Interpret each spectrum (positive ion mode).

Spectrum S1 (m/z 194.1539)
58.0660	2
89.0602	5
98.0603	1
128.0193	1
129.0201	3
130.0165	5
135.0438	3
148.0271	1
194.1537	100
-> Best ion formula, uncertain: C12H20NO+. Another ion of the same compound would help confirm this. Elutes at 14.8 min.

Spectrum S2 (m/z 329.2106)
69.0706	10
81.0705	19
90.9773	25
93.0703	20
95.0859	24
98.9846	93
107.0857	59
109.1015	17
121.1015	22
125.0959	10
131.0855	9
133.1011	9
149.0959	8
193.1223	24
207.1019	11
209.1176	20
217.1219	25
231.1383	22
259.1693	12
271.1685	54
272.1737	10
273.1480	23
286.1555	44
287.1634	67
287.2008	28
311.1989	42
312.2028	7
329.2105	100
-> C21H29O3+; most likely C21H28O3 as [M+H]+. No structure assigned. Class: Benzopyrans. Elutes at 14.7 min.
Assigned peaks: 69.0706 C5H9+; 81.0705 C6H9+; 93.0703 C7H9+; 95.0859 C7H11+; 107.0857 C8H11+; 109.1015 C8H13+; 121.1015 C9H13+; 125.0959 C8H13O+; 131.0855 C10H11+ (C11H18O3 lost); 133.1011 C10H13+ (C11H16O3 lost); 149.0959 C10H13O+ (C11H16O2 lost); 193.1223 C12H17O2+ (C9H12O lost); 207.1019 C12H15O3+ (C9H14 lost); 209.1176 C12H17O3+ (C9H12 lost); 217.1219 C14H17O2+ (C7H12O lost); 231.1383 C15H19O2+ (C6H10O lost); 259.1693 C17H23O2+ (C4H6O lost); 271.1685 C18H23O2+ (C3H6O lost); 273.1480 C17H21O3+ (C4H8 lost); 286.1555 C18H22O3+•; 287.1634 C18H23O3+ (C3H6 lost); 287.2008 C19H27O2+ (C2H2O lost); 329.2105 precursor
Chance of each structure for C21H28O3 [M+H]+: CCCCCc1cc(O)c2c(c1)OC(C)(C)C1=C2C(=O)C(C)CC1: 0.08; CCCCCc1cc(O)c2c(c1)OC(C)(C)C1=C2CC(C)CC1=O: 0.08; something else: 0.84

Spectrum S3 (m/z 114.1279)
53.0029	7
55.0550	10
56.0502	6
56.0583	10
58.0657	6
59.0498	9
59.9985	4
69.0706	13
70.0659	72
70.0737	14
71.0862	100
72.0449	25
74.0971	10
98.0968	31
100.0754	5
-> Best ion formula, uncertain: C7H16N+. Elutes at 14.7 min.
Assigned peaks: 55.0550 C4H7+ (C3H9N lost); 56.0502 C3H6N+ (C4H10 lost); 58.0657 C3H8N+ (C4H8 lost); 69.0706 C5H9+ (C2H7N lost); 70.0659 C4H8N+ (C3H8 lost); 71.0862 C5H11+ (C2H5N lost); 74.0971 C4H12N+ (C3H4 lost); 98.0968 C6H12N+ (CH4 lost)

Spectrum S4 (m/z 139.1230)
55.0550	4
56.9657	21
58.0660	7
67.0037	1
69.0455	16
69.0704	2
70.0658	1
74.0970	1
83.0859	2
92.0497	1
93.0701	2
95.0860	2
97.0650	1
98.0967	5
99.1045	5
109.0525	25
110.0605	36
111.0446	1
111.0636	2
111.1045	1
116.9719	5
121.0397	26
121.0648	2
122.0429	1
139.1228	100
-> Best ion formula, uncertain: C8H15N2+. The call may need more than this one scan. Elutes at 14.5 min.

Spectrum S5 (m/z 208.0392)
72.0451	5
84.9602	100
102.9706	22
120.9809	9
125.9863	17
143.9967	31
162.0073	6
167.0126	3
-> Reads as calcium adduct ion (CaC7H10N3O2+). Elutes at 14.6 min.

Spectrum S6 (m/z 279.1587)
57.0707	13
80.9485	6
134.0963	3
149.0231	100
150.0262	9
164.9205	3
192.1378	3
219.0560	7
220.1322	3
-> [M+H]+ of C16H22O4; a weak lead is Dibutyl phthalate, CCCCOC(=O)c1ccccc1C(=O)OCCCC or something close to it. Class: Benzene and substituted derivatives. A better scan would help confirm this. Elutes at 14.7 min.
Assigned peaks: 57.0707 C4H9+; 149.0231 C8H5O3+ (C8H18O lost)
Chance of each structure for C16H22O4 [M+H]+: Dibutyl phthalate, CCCCOC(=O)c1ccccc1C(=O)OCCCC: 0.63; Diisobutyl phthalate, CC(C)COC(=O)c1ccccc1C(=O)OCC(C)C: 0.07; something else: 0.30

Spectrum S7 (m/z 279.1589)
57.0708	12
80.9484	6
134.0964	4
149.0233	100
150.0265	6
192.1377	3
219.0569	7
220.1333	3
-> C16H23O4+; most likely C16H22O4 as [M+H]+. No structure assigned. Class: Benzene and substituted derivatives. Elutes at 14.6 min.
Assigned peaks: 57.0708 C4H9+; 149.0233 C8H5O3+ (C8H18O lost)
Chance of each structure for C16H22O4 [M+H]+: Dibutyl phthalate, CCCCOC(=O)c1ccccc1C(=O)OCCCC: 0.30; Diisobutyl phthalate, CC(C)COC(=O)c1ccccc1C(=O)OCC(C)C: 0.06; something else: 0.64

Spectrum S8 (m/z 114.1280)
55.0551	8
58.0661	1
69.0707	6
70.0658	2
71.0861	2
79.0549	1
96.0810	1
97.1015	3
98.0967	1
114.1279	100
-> Best ion formula, uncertain: C7H16N+. The call may need more than this one scan. Elutes at 14.6 min.
Assigned peaks: 55.0551 C4H7+ (C3H9N lost); 58.0661 C3H8N+ (C4H8 lost); 69.0707 C5H9+ (C2H7N lost); 70.0658 C4H8N+ (C3H8 lost); 71.0861 C5H11+ (C2H5N lost); 97.1015 C7H13+ (NH3 lost); 98.0967 C6H12N+ (CH4 lost); 114.1279 precursor

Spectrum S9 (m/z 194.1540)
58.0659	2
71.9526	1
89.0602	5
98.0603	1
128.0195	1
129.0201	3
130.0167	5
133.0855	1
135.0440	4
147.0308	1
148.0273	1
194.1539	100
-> Best ion formula, uncertain: C12H20NO+. The call may need more than this one scan. Elutes at 14.6 min.

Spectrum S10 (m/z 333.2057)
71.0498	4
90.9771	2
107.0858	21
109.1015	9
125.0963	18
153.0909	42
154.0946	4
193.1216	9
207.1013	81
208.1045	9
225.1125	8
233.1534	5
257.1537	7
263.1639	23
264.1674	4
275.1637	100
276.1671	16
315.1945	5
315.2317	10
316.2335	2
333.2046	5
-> [M+H]+ of C20H28O4; a weak lead is Cannabichromanon, CCCCCc1cc(O)c2c(c1)OC(C)(C)C(CCC(C)=O)C2=O or something close to it. Class: Benzopyrans. Elutes at 14.5 min.
Assigned peaks: 71.0498 C4H7O+; 107.0858 C8H11+; 109.1015 C8H13+; 125.0963 C8H13O+; 153.0909 C9H13O2+ (C11H16O2 lost); 193.1216 C12H17O2+ (C8H12O2 lost); 207.1013 C12H15O3+ (C8H14O lost); 225.1125 C12H17O4+ (C8H12 lost); 233.1534 C15H21O2+ (C5H8O2 lost); 257.1537 C17H21O2+ (C3H8O2 lost); 263.1639 C16H23O3+ (C4H6O lost); 275.1637 C17H23O3+ (C3H6O lost); 315.1945 C20H27O3+ (H2O lost); 333.2046 precursor
Chance of each structure for C20H28O4 [M+H]+: Cannabichromanon, CCCCCc1cc(O)c2c(c1)OC(C)(C)C(CCC(C)=O)C2=O: 0.47; something else: 0.53

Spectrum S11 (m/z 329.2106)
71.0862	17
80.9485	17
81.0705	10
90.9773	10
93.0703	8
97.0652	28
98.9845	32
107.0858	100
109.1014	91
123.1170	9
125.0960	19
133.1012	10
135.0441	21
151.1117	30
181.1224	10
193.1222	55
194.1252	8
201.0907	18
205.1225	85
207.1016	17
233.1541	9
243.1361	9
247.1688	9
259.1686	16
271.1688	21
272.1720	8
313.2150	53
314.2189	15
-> C21H29O3+; most likely C21H28O3 as [M+H]+. No structure assigned. Elutes at 14.7 min.
Assigned peaks: 71.0862 C5H11+; 81.0705 C6H9+; 93.0703 C7H9+; 97.0652 C6H9O+; 107.0858 C8H11+; 109.1014 C8H13+; 123.1170 C9H15+; 125.0960 C8H13O+; 133.1012 C10H13+ (C11H16O3 lost); 135.0441 C8H7O2+ (C13H22O lost); 151.1117 C10H15O+ (C11H14O2 lost); 181.1224 C11H17O2+ (C10H12O lost); 193.1222 C12H17O2+ (C9H12O lost); 201.0907 C13H13O2+ (C8H16O lost); 205.1225 C13H17O2+ (C8H12O lost); 207.1016 C12H15O3+ (C9H14 lost); 233.1541 C15H21O2+ (C6H8O lost); 247.1688 C16H23O2+ (C5H6O lost); 259.1686 C17H23O2+ (C4H6O lost); 271.1688 C18H23O2+ (C3H6O lost)

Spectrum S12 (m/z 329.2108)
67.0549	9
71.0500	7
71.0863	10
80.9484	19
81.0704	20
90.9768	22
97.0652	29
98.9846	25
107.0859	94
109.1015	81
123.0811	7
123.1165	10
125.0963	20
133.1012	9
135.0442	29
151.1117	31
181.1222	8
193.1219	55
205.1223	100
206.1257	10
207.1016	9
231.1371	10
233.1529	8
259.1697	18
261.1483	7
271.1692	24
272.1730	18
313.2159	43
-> C21H29O3+; most likely C21H28O3 as [M+H]+. No structure assigned. Elutes at 14.5 min.
Assigned peaks: 67.0549 C5H7+; 71.0500 C4H7O+; 71.0863 C5H11+; 81.0704 C6H9+; 97.0652 C6H9O+; 107.0859 C8H11+; 109.1015 C8H13+; 123.0811 C8H11O+; 123.1165 C9H15+; 125.0963 C8H13O+; 133.1012 C10H13+ (C11H16O3 lost); 135.0442 C8H7O2+ (C13H22O lost); 151.1117 C10H15O+ (C11H14O2 lost); 181.1222 C11H17O2+ (C10H12O lost); 193.1219 C12H17O2+ (C9H12O lost); 205.1223 C13H17O2+ (C8H12O lost); 207.1016 C12H15O3+ (C9H14 lost); 231.1371 C15H19O2+ (C6H10O lost); 233.1529 C15H21O2+ (C6H8O lost); 259.1697 C17H23O2+ (C4H6O lost); 261.1483 C16H21O3+ (C5H8 lost); 271.1692 C18H23O2+ (C3H6O lost)

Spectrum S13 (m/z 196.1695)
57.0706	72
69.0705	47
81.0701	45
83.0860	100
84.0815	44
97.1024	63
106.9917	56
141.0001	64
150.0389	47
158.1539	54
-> Best ion formula, uncertain: C12H22NO+. Elutes at 14.7 min.
Assigned peaks: 57.0706 C4H9+ (C8H13NO lost); 69.0705 C5H9+ (C7H13NO lost); 81.0701 C6H9+ (C6H13NO lost); 83.0860 C6H11+ (C6H11NO lost); 84.0815 C5H10N+ (C7H12O lost); 158.1539 C9H20NO+ (C3H2 lost)

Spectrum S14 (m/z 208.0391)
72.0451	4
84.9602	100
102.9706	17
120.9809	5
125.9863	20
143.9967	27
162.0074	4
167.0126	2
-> Reads as calcium adduct ion (CaC7H10N3O2+). Elutes at 14.5 min.

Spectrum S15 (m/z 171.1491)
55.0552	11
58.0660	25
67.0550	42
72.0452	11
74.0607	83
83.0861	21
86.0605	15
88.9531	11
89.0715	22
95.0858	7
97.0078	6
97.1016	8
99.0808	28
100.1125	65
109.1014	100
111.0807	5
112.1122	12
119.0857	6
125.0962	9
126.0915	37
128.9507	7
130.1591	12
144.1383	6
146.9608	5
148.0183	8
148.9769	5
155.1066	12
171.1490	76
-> C9H19N2O+; most likely C9H18N2O as [M+H]+. No structure assigned. Elutes at 14.6 min.
Assigned peaks: 55.0552 C4H7+ (C5H12N2O lost); 58.0660 C3H8N+ (C6H11NO lost); 67.0550 C5H7+ (C4H12N2O lost); 72.0452 C3H6NO+ (C6H13N lost); 74.0607 C3H8NO+ (C6H11N lost); 83.0861 C6H11+ (C3H8N2O lost); 86.0605 C4H8NO+ (C5H11N lost); 89.0715 C3H9N2O+ (C6H10 lost); 95.0858 C7H11+ (C2H8N2O lost); 97.1016 C7H13+ (C2H6N2O lost); 99.0808 C6H11O+ (C3H8N2 lost); 100.1125 C6H14N+ (C3H5NO lost); 109.1014 C8H13+ (CH6N2O lost); 111.0807 C7H11O+ (C2H8N2 lost); 112.1122 C7H14N+ (C2H5NO lost); 125.0962 C8H13O+ (CH6N2 lost); 126.0915 C7H12NO+ (C2H7N lost); 144.1383 C8H18NO+ (HCN lost); 171.1490 precursor

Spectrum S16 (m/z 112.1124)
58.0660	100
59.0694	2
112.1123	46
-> Best ion formula, uncertain: C7H14N+. The call may need more than this one scan. Elutes at 14.6 min.
Assigned peaks: 58.0660 C3H8N+ (C4H6 lost); 112.1123 precursor
Chance of each structure for C7H14N [M]+: 1,1-dimethyl-3,6-dihydro-2H-pyridin-1-ium, C[N+]1(C)CC=CCC1: 0.22; something else: 0.78

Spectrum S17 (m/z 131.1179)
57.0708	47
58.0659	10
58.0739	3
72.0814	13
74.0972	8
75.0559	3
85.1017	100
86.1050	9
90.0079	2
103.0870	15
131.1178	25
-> C6H15N2O+; most likely C6H14N2O as [M+H]+. No structure assigned. Elutes at 14.4 min.

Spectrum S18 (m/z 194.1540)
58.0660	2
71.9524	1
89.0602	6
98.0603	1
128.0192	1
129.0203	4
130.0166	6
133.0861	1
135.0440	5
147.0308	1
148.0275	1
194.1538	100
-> Best ion formula, uncertain: C12H20NO+. The call may need more than this one scan. Elutes at 14.4 min.

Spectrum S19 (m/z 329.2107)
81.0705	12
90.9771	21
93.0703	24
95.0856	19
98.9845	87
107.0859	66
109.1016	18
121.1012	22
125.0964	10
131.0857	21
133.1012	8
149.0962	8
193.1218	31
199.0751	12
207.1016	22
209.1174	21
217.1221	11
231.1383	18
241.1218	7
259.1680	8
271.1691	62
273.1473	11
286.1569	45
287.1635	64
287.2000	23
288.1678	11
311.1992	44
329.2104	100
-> C21H29O3+; most likely C21H28O3 as [M+H]+. No structure assigned. Class: Benzopyrans. Elutes at 14.5 min.
Assigned peaks: 81.0705 C6H9+; 93.0703 C7H9+; 95.0856 C7H11+; 107.0859 C8H11+; 109.1016 C8H13+; 121.1012 C9H13+; 125.0964 C8H13O+; 131.0857 C10H11+ (C11H18O3 lost); 133.1012 C10H13+ (C11H16O3 lost); 149.0962 C10H13O+ (C11H16O2 lost); 193.1218 C12H17O2+ (C9H12O lost); 199.0751 C13H11O2+ (C8H18O lost); 207.1016 C12H15O3+ (C9H14 lost); 209.1174 C12H17O3+ (C9H12 lost); 217.1221 C14H17O2+ (C7H12O lost); 231.1383 C15H19O2+ (C6H10O lost); 241.1218 C16H17O2+ (C5H12O lost); 271.1691 C18H23O2+ (C3H6O lost); 286.1569 C18H22O3+•; 287.1635 C18H23O3+ (C3H6 lost); 287.2000 C19H27O2+ (C2H2O lost); 329.2104 precursor
Chance of each structure for C21H28O3 [M+H]+: CCCCCc1cc(O)c2c(c1)OC(C)(C)C1=C2C(=O)C(C)CC1: 0.08; CCCCCc1cc(O)c2c(c1)OC(C)(C)C1=C2CC(C)CC1=O: 0.08; something else: 0.84

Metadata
Organism listed for the study: Water
Method: in-house method, reversed-phase LC-HRMS
Material: drinking water passive sampler extract
Tags: Network
